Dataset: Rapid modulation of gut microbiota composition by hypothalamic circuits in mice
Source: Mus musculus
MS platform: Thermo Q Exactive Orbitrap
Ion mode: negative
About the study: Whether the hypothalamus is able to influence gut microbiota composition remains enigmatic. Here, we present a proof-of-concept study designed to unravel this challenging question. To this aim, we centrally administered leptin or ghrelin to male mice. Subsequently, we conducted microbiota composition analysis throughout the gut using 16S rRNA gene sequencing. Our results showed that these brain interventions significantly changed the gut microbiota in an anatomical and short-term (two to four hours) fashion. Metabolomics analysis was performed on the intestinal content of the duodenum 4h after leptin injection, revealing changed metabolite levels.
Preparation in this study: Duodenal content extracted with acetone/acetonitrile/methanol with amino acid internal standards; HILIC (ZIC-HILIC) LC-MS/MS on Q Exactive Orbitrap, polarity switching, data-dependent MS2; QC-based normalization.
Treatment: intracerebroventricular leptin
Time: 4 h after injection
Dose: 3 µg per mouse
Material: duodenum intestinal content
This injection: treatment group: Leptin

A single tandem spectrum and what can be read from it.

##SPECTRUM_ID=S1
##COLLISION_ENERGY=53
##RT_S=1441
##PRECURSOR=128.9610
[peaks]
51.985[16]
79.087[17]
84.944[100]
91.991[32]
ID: Likely inorganic or metal-containing ion. This scan alone may not settle the call. The spectrum may be mixed.
